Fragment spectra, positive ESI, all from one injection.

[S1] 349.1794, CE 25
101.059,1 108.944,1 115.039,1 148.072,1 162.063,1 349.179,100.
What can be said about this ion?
Tentative composition C14H30NaO8+. Another ion of the same compound would help confirm this. Eluted at 321 s.

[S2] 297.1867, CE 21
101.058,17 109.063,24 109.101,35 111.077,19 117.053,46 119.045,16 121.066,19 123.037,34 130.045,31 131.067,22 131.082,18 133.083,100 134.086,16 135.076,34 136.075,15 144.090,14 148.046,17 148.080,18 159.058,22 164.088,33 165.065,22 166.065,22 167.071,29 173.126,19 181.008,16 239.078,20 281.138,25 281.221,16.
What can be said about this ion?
Small ions: 109.101 C8H13+. No confident formula. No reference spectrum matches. Eluted at 317 s.

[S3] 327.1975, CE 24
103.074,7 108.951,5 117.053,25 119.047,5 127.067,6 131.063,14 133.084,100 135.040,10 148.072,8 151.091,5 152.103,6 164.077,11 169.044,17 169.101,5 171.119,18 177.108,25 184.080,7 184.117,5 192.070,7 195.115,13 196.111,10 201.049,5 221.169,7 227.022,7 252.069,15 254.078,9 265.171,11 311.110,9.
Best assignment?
[M+H]+ of C14H30O8; best candidate, uncertain: heptaethylene glycol, OCCOCCOCCOCCOCCOCCOCCO. Eluted at 324 s.

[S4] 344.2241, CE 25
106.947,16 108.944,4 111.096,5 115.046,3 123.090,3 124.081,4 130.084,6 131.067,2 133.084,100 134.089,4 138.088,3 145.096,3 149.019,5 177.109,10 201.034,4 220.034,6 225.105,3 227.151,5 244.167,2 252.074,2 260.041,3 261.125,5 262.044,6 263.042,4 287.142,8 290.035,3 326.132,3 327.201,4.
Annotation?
Tentative composition C14H34NO8+. Another ion of the same compound would help confirm this. Some main peaks are unassigned, so the spectrum may be mixed. Eluted at 324 s.

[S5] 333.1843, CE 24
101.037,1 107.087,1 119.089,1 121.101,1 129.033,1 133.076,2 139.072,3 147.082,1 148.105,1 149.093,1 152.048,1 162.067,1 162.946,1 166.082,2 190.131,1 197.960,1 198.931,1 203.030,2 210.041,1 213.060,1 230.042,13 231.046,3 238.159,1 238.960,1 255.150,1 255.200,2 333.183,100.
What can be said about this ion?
Small ions: 121.101 C9H13+, 101.037 C8H5+. No confident formula. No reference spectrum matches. Eluted at 331 s.

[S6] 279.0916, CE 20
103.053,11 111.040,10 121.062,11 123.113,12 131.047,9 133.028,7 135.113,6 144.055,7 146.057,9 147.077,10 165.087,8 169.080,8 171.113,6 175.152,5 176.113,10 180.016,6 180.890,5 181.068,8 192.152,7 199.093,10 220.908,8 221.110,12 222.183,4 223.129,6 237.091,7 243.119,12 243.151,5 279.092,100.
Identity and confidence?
Tentative composition C18H16OP+. This spectrum alone may not be enough to confirm it. Eluted at 314 s.

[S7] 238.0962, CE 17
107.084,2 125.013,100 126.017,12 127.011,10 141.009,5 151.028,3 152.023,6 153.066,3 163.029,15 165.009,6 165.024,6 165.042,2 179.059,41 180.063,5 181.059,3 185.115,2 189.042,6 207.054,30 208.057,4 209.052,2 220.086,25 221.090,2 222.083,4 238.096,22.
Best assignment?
Likely Ketamine, CNC1(c2ccccc2Cl)CCCCC1=O (C13H16ClNO, [M+H]+). Likely class: Benzene and substituted derivatives. A better scan would help confirm this. (p = 0.89). Eluted at 324 s.
Annotated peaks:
  238.096 = C13H17ClNO+ precursor
  220.086 = C13H15ClN+ (H2O lost)
  165.009 = C9H6ClO+ (C4H11N lost)
  163.029 = C10H8Cl+ (C3H9NO lost)
  141.009 = C7H6ClO+ (C6H11N lost)
  125.013 = C7H6Cl+ chlorobenzyl
Chance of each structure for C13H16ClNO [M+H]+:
  Ketamine, CNC1(c2ccccc2Cl)CCCCC1=O 0.89
  other 0.11

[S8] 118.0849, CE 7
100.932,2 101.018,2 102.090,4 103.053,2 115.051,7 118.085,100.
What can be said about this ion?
Tentative composition C5H12NO2+. A better scan would help confirm this. Eluted at 320 s.

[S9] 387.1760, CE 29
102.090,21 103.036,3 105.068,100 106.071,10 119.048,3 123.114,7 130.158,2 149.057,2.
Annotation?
[M+H]+ of C22H26O6; best candidate, uncertain: Cc1ccc(C2OC3COC(c4ccc(C)cc4)OC3C(C(O)CO)O2)cc1. A better scan would help confirm this. (p = 0.51). Eluted at 318 s.
Annotated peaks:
  105.068 = C8H9+
Chance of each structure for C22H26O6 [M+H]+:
  Cc1ccc(C2OC3COC(c4ccc(C)cc4)OC3C(C(O)CO)O2)cc1 0.51
  Cc1ccc(C2OCC(C(O)C(O)C3COC(c4ccc(C)cc4)O3)O2)cc1 0.03
  other 0.46

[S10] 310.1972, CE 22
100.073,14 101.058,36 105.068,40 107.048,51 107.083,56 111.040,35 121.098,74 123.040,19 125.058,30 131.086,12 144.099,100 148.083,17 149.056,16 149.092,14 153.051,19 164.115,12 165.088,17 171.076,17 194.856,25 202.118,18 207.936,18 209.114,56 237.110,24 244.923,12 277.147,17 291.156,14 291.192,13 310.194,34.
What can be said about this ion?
Tentative composition C17H28NO4+. A better scan would help confirm this. Some main peaks are unassigned, so the spectrum may be mixed. Eluted at 336 s.

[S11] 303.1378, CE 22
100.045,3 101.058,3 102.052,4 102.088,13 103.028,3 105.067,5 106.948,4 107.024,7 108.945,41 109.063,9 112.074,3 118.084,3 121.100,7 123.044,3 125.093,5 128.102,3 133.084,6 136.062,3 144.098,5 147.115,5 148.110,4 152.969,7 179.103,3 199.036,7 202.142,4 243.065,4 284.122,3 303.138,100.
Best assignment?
Small ions: 147.115 C11H15+, 123.044 C7H7O2+, 121.100 C9H13+. No confident formula. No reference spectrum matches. Eluted at 314 s.

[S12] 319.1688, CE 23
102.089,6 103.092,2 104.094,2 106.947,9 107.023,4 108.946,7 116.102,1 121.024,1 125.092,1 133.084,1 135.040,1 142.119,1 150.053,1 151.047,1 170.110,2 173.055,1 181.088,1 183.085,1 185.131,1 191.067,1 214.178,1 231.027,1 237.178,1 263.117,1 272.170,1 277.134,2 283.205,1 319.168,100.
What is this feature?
No confident formula. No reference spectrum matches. Eluted at 317 s.

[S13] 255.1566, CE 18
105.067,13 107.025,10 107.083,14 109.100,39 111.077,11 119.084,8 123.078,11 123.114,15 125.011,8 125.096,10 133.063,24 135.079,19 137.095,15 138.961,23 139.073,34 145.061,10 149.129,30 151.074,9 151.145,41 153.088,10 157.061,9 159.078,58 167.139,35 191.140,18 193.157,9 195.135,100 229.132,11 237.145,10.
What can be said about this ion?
Ion formula C14H23O4+; adduct and structure open. A better scan would help confirm this. Some main peaks are unassigned, so the spectrum may be mixed. Eluted at 314 s.

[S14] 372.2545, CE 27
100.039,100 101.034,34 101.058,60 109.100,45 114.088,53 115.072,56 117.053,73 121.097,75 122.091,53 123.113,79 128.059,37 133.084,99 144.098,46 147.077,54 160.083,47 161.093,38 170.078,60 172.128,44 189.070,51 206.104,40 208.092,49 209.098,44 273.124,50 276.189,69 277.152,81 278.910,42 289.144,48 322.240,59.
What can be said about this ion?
Small ions: 117.053 C5H9O3+, 109.100 C8H13+, 100.039 C4H6NO2+. No confident formula. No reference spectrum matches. Eluted at 334 s.

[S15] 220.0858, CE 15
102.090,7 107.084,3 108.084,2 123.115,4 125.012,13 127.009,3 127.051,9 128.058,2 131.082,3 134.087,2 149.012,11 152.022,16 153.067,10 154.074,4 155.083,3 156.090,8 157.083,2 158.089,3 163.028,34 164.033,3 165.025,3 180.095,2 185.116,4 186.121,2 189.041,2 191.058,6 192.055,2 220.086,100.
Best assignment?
Ion formula C13H15ClN+; adduct and structure open. A better scan would help confirm this. Eluted at 331 s.

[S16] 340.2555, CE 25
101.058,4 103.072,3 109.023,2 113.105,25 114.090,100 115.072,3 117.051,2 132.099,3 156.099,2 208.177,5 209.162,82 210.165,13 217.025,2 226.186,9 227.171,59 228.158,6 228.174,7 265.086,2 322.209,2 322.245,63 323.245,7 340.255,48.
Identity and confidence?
C18H34N3O3+; most likely C18H33N3O3 as [M+H]+. No structure assigned. Likely class: Lactams. (p = 0.89). Eluted at 336 s.
Annotated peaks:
  340.255 = C18H34N3O3+ precursor
  322.245 = C18H32N3O2+ (H2O lost)
  228.158 = C12H22NO3+ (C6H12N2 lost)
  209.162 = C12H21N2O+ (C6H13NO2 lost)
  114.090 = C6H12NO+
  113.105 = C6H13N2+
  101.058 = C5H9O2+
Chance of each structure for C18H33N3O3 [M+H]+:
  O=C1CCCCCNC(=O)CCCCCNC(=O)CCCCCN1 0.56
  other 0.44

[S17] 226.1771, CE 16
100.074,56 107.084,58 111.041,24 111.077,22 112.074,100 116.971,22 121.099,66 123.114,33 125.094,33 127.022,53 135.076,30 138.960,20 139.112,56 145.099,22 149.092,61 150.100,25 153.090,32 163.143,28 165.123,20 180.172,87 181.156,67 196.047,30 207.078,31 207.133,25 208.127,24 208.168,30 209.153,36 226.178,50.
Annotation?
Tentative composition C13H24NO2+. This spectrum alone may not be enough to confirm it. Eluted at 322 s.

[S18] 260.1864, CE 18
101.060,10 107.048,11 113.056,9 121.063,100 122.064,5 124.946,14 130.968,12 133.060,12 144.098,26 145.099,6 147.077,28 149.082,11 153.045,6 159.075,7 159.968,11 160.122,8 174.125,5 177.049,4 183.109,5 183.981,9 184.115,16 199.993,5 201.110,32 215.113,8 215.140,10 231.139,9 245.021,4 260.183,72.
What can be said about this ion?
Small ions: 101.060 C5H9O2+. No confident formula. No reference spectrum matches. Eluted at 330 s.

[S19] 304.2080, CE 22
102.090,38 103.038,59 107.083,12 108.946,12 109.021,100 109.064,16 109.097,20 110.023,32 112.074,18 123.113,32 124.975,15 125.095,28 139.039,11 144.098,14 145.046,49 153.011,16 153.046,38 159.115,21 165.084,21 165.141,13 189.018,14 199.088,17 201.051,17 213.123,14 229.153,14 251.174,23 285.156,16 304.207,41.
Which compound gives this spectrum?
Tentative composition C15H30NO5+. A better scan would help confirm this. Eluted at 325 s.

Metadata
Organism: Homo sapiens
Mass spectrometer: Agilent 6550 QTOF
Material: follicular fluid
Method: RPLC positive mode
Sample: fertility status: Control; sample source: Follicular fluid
Dataset: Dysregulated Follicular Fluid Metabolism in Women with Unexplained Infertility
